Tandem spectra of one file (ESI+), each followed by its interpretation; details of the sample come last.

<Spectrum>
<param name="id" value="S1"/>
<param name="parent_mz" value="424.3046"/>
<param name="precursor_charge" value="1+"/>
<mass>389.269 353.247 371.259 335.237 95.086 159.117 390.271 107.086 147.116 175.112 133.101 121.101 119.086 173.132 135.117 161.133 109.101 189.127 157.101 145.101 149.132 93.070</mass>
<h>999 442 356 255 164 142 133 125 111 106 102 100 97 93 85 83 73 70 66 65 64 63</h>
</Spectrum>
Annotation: [M+NH4]+ of C24H38O5; probably CC(CCC(=O)O)C1CCC2C3C(=O)C(O)C4CC(O)CCC4(C)C3CCC12C or a near isomer. Class: Steroids and steroid derivatives. RT = 4.9 min.
Peak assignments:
  389.269 C24H37O4+ (H2O + NH3 lost)
  371.259 C24H35O3+ (2 H2O + NH3 lost)
  353.247 C24H33O2+ (H9NO3 lost)
  335.237 C24H31O+ (H11NO4 lost)
  189.127 C13H17O+
  175.112 C12H15O+
  173.132 C13H17+
  161.133 C12H17+
  159.117 C12H15+
  157.101 C12H13+
  149.132 C11H17+
  147.116 C11H15+
  145.101 C11H13+
  135.117 C10H15+
  133.101 C10H13+
  121.101 C9H13+
  119.086 C9H11+
  109.101 C8H13+
  107.086 C8H11+
  95.086 C7H11+
  93.070 C7H9+
Chance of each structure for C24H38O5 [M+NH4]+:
  14% CC(CCC(=O)O)C1CCC2C3C(=O)C(O)C4CC(O)CCC4(C)C3CCC12C
  86% something else

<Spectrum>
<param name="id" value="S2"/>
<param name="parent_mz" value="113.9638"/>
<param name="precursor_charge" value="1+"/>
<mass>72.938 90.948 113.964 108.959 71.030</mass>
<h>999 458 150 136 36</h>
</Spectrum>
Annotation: Probably not a sample metabolite as such: iron adduct ion, FeC2H4NO+. RT = 5.0 min

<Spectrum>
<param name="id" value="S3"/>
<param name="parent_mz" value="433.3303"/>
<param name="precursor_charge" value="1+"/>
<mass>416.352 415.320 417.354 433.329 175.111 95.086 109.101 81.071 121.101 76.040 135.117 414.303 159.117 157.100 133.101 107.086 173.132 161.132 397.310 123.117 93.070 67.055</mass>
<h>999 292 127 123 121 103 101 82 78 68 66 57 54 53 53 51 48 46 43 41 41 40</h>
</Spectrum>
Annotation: Tentative composition C27H45O4+. RT = 5.0 min

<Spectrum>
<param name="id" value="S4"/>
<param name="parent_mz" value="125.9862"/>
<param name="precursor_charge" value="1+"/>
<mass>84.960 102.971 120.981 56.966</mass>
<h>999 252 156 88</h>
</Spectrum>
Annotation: Probably not a sample metabolite as such: calcium adduct ion, CaC3H4NO2+. RT = 5.0 min

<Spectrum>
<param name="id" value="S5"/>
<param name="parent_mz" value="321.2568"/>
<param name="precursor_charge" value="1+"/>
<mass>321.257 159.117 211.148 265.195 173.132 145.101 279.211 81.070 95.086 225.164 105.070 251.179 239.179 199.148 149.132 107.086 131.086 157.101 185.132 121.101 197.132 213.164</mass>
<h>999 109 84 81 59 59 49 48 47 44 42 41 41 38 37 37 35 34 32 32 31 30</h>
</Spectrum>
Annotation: Tentative composition C24H33+. A better scan would help confirm this. RT = 5.1 min.
Peak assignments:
  321.257 C24H33+ precursor
  279.211 C21H27+ (C3H6 lost)
  265.195 C20H25+ (C4H8 lost)
  251.179 C19H23+ (C5H10 lost)
  225.164 C17H21+ (C7H12 lost)
  213.164 C16H21+ (C8H12 lost)
  211.148 C16H19+ (C8H14 lost)
  199.148 C15H19+ (C9H14 lost)
  197.132 C15H17+ (C9H16 lost)
  185.132 C14H17+ (C10H16 lost)
  173.132 C13H17+ (C11H16 lost)
  159.117 C12H15+ (C12H18 lost)
  157.101 C12H13+ (C12H20 lost)
  149.132 C11H17+ (C13H16 lost)
  145.101 C11H13+ (C13H20 lost)
  131.086 C10H11+ (C14H22 lost)
  121.101 C9H13+
  107.086 C8H11+
  105.070 C8H9+
  95.086 C7H11+
  81.070 C6H9+
Chance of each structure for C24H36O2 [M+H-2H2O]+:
  26% CC12CCC(O)CC1=CC(O)C1C2CCC2(C)C(C3=CCCC3)CCC12
  5% CC#CC(C)(O)C1CCC2C3CC=C4CC(O)CCC4(C)C3CCC21C
  5% CC12CCC(C3=CCCC3)CC1=CC(O)C1C2CCC2(C)C(O)CCC12
  3% C=CCC1(O)CC2C3CC=C4CC(O)CCC4(C)C3CCC2(C)C1=CC
  61% something else

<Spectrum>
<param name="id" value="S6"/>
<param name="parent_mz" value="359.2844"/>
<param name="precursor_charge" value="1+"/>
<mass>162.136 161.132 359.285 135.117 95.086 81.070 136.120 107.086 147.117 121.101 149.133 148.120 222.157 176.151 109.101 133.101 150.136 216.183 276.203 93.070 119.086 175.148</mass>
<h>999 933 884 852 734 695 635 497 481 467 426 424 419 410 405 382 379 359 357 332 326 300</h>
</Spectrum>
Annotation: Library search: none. No formula scored well. Fragments with one fitting formula: 149.133 C11H17+, 147.117 C11H15+, 135.117 C10H15+, 133.101 C10H13+, 121.101 C9H13+, 119.086 C9H11+, 109.101 C8H13+, 107.086 C8H11+, 95.086 C7H11+, 93.070 C7H9+, 81.070 C6H9+. RT = 5.2 min

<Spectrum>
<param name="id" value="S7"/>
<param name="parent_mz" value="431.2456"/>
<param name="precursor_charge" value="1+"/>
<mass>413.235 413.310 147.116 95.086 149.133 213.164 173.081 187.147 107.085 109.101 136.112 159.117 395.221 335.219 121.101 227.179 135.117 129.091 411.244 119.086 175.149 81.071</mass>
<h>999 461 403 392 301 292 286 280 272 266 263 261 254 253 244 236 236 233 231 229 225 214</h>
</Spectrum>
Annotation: Tentative composition C22H39O6S+. RT = 5.2 min.
Peak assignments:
  413.235 C22H37O5S+ (H2O lost)
  213.164 C16H21+
  175.149 C13H19+
  173.081 C8H13O4+
  159.117 C12H15+
  149.133 C11H17+
  147.116 C11H15+
  135.117 C10H15+
  129.091 C7H13O2+
  121.101 C9H13+
  119.086 C9H11+
  109.101 C8H13+
  107.085 C8H11+
  95.086 C7H11+
  81.071 C6H9+

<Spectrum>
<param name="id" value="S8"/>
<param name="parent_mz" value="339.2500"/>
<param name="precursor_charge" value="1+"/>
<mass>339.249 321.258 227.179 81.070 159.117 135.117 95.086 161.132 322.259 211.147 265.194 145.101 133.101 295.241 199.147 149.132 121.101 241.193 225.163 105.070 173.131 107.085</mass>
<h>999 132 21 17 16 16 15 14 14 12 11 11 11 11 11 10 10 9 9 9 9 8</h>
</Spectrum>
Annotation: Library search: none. No formula scored well. Fragments with one fitting formula: 135.117 C10H15+, 133.101 C10H13+, 121.101 C9H13+, 107.085 C8H11+, 105.070 C8H9+, 95.086 C7H11+, 81.070 C6H9+. RT = 5.2 min

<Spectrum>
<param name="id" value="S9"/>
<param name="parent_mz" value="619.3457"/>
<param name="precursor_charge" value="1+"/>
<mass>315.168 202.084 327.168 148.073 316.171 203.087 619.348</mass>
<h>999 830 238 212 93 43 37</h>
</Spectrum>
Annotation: Likely Stercobilinogen, CCC1C(=O)NC(Cc2[nH]c(Cc3[nH]c(CC4NC(=O)C(C)C4CC)c(C)c3CCC(=O)O)c(CCC(=O)O)c2C)C1C (C33H48N4O6, [M+Na]+). RT = 5.2 min.
Peak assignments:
  619.348 C33H48N4NaO6+ precursor
  202.084 C10H13NNaO2+
  148.073 C7H11NNaO+
Chance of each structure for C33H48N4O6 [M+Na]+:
  77% Stercobilinogen, CCC1C(=O)NC(Cc2[nH]c(Cc3[nH]c(CC4NC(=O)C(C)C4CC)c(C)c3CCC(=O)O)c(CCC(=O)O)c2C)C1C
  23% something else

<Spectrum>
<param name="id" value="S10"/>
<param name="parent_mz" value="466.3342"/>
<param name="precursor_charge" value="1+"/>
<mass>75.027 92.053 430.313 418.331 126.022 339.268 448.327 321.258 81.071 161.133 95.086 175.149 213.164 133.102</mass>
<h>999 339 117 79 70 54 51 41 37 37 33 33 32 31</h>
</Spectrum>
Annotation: Tentatively CSCCNC(=O)CCC(C)C1CCC2C3CCC4CC(O)CCC4(C)C3CC(O)C12C or a related isomer (C27H47NO3S, [M+H]+). Class: Steroids and steroid derivatives. RT = 5.2 min.
Peak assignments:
  448.327 C27H46NO2S+ (H2O lost)
  430.313 C27H44NOS+ (2 H2O lost)
  418.331 C26H44NO3+ (CH4S lost)
  339.268 C24H35O+ (C3H13NO2S lost)
  321.258 C24H33+ (C3H15NO3S lost)
  126.022 C2H8NO3S+
  92.053 C3H10NS+
  75.027 C3H7S+
Chance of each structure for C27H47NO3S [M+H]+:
  31% CSCCNC(=O)CCC(C)C1CCC2C3CCC4CC(O)CCC4(C)C3CC(O)C12C
  19% CSCCNC(=O)CCC(C)C1CCC2C3C(O)CC4CC(O)CCC4(C)C3CCC12C
  50% something else

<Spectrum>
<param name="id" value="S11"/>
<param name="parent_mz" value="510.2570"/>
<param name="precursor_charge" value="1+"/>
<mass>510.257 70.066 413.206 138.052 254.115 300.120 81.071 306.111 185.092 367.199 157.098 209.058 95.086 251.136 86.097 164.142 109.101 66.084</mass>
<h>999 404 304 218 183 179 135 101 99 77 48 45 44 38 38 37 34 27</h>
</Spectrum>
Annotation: Likely formula C26H37N3O6 ([M+Na]+, ion C26H37N3NaO6+). RT = 5.2 min.
Peak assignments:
  510.257 C26H37N3NaO6+ precursor
  413.206 C21H30N2NaO5+ (C5H7NO lost)
  367.199 C20H28N2NaO3+ (C6H9NO3 lost)
  306.111 C17H17NNaO3+
  300.120 C12H18N3O6+
  254.115 C14H17NNaO2+
  251.136 C11H20N2NaO3+
  185.092 C8H13N2O3+
  164.142 C9H19NNa+
  157.098 C7H13N2O2+
  138.052 C5H9NNaO2+
  109.101 C8H13+
  95.086 C7H11+
  86.097 C5H12N+
  81.071 C6H9+
  70.066 C4H8N+

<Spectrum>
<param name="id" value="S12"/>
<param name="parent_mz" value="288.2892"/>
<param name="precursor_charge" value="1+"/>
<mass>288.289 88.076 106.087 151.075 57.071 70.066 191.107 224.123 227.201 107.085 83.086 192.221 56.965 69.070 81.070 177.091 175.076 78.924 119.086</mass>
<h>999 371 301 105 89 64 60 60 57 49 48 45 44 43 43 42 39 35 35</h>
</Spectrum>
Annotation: The ion is C17H38NO2+. RT = 5.2 min.
Peak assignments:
  288.289 C17H38NO2+ precursor
  107.085 C8H11+ (C9H27NO2 lost)
  106.087 C4H12NO2+ (C13H26 lost)
  88.076 C4H10NO+
  83.086 C6H11+
  81.070 C6H9+
  70.066 C4H8N+
  69.070 C5H9+
  57.071 C4H9+
Chance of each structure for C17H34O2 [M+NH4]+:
  30% Methyl hexadecanoate, CCCCCCCCCCCCCCCC(=O)OC
  26% FA 17:0, CCCCCCCCCCCCCCCCC(=O)O
  44% something else

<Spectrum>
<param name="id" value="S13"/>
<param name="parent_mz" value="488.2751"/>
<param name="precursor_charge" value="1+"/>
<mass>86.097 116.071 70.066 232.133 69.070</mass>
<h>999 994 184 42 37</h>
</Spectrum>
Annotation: Tentative composition C26H38N3O6+. Class: Carboxylic acids and derivatives. RT = 5.2 min.
Peak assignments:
  232.133 C14H18NO2+
  116.071 C5H10NO2+
  86.097 C5H12N+
  70.066 C4H8N+

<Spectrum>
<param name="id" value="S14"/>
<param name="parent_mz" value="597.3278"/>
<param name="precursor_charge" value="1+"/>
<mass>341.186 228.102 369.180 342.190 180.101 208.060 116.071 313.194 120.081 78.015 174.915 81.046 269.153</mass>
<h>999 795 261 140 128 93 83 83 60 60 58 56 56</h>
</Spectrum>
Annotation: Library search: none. No formula scored well. Fragments with one fitting formula: 120.081 C8H10N+, 116.071 C5H10NO2+. RT = 5.3 min

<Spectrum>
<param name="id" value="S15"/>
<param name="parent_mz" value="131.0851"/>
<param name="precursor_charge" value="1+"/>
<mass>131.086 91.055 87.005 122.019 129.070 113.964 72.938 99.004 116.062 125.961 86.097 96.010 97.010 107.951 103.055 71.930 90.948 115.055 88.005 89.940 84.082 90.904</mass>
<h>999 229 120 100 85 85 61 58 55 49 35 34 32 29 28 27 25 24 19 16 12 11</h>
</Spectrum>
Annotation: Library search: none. No formula scored well. Mass differences fit C2H4 to 103.055. Fragments with one fitting formula: 129.070 C10H9+, 115.055 C9H7+, 103.055 C8H7+, 91.055 C7H7+. Often a marker: 91.055 (benzyl or tropylium); isomers are possible. RT = 5.3 min

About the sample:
Sample origin: Rattus norvegicus
Acquired on: Q Exactive
Sample: strain: Sprague Dawley; time: time point 1; treatment: control diet; material: feces; method: C18 reverse phase, positive mode, Q Exactive; latitude and longitude as deposited: 42.06 N, 87.67 W; extract: methanol-water methanol-water (1:1)
Study: ONR Primary - Stool and Plasma
Tags: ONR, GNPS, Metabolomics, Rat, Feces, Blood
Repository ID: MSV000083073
